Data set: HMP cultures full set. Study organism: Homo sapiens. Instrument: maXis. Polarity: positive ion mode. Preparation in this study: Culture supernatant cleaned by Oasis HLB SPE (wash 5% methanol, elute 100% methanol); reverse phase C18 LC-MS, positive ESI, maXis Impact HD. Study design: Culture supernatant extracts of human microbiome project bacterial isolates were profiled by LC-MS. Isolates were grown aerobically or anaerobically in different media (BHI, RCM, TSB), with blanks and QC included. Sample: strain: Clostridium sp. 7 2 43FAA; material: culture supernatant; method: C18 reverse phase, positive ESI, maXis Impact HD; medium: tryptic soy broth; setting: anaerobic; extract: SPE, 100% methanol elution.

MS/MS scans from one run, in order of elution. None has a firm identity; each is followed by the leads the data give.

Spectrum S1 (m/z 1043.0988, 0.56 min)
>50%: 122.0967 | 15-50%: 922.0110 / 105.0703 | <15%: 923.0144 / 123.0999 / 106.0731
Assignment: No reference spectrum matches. No confident formula. Fragments with one fitting formula: 122.0967 C8H12N+, 105.0703 C8H9+.

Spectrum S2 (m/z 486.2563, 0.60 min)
>50%: 245.1129 [C10H17N2O5+] | 15-50%: 86.0962 [C5H12N+] / 242.1511 / 246.1219 [C13H16N3O2+] | <15%: 225.1169 / 209.0954 [C15H13O+] / 214.1526 / 105.0727 / 246.0667 / 148.0558 / 84.0443 [C4H6NO+] / 251.1509 / 203.0532 / 208.0982 / 451.0529 / 386.1754 / 474.1953 / 166.0637 / 250.0960 / 272.8957 / 390.1587 / 483.7184
Assignment: Ion C21H36N5O8+, likely [M+H]+ of C21H35N5O8; structure open. This scan alone may not settle the call. Estimated probability 0.89.
Chance of each structure for C21H35N5O8 [M+H]+: CC(C)CC(N)C(=O)NC(CCC(N)=O)C(=O)N1CCCC1C(=O)NC(CCC(=O)O)C(=O)O (in silico): 0.06; CCC(C)C(N)C(=O)NC(CCC(N)=O)C(=O)N1CCCC1C(=O)NC(CCC(=O)O)C(=O)O (in silico): 0.05; none of these: 0.89

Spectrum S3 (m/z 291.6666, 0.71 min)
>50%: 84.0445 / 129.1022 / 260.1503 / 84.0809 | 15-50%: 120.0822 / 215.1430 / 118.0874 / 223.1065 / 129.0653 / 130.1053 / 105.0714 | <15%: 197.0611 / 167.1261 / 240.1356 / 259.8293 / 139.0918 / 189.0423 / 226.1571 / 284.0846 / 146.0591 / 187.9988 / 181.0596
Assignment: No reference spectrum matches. No confident formula. Fragments with one fitting formula: 84.0809 C5H10N+, 84.0445 C4H6NO+.

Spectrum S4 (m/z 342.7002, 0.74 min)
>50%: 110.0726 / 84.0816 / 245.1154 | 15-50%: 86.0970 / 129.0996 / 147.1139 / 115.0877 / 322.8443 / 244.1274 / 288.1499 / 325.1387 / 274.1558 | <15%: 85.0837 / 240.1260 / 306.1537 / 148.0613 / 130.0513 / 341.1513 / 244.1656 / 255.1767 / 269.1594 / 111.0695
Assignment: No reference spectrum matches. No confident formula. Fragments with one fitting formula: 86.0970 C5H12N+, 84.0816 C5H10N+.

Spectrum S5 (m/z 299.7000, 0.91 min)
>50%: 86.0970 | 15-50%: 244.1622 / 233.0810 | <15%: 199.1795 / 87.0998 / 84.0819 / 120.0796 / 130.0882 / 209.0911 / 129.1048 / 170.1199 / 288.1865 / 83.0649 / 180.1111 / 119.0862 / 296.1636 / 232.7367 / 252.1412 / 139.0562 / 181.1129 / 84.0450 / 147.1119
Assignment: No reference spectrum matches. No confident formula. Fragments with one fitting formula: 86.0970 C5H12N+, 84.0450 C4H6NO+.

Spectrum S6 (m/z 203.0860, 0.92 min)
>50%: 155.0814 [C7H11N2O2+ (CH4S lost)] | 15-50%: 188.0713 / 99.0548 [C4H7N2O+ (C4H8OS lost)] | <15%: 169.0898 / 156.0844 / 167.1056 / 110.0778 / 146.0636 [C6H12NOS+ (C2H3NO lost)] / 143.0765 / 175.0525 [C6H11N2O2S+ (C2H4 lost)] / 140.9857 / 151.1112 / 123.0187 / 128.9492 / 188.0438 / 86.0950 [C5H12N+ (C3H3NO2S lost)] / 142.0537 / 120.0819 / 128.0620 / 159.0926 / 188.0270 / 109.0637 [C7H9O+ (CH6N2OS lost)]
Assignment: Ion C8H15N2O2S+, likely [M+H]+ of C8H14N2O2S; structure open. This scan alone may not settle the call. Estimated probability 0.92.

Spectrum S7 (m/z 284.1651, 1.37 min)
>50%: 86.0959 [C5H12N+ (C13H10O2 lost)] / 116.0703 [C5H10NO2+ (C13H12 lost)] / 110.0732 | 15-50%: 84.0805 [C5H10N+] / 129.1006 / 142.1258 / 235.1148 / 166.0603 / 84.0426 | <15%: 101.0721 / 195.1017 / 244.1303 / 251.1569 / 117.0746 / 181.1205 [C11H17O2+ (C7H5N lost)] / 227.0984 / 225.1018 / 279.1450 / 248.1576 / 156.0750 / 223.0938 / 239.1013
Assignment: Ion C18H22NO2+, likely [M+H]+ of C18H21NO2; structure open. Estimated probability 0.76.

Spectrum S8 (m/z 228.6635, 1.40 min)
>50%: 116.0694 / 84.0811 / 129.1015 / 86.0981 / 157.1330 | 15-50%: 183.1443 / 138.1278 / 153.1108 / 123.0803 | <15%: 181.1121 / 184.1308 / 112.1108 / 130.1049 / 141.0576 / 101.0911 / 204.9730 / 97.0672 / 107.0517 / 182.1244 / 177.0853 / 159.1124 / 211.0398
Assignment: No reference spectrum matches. No confident formula.
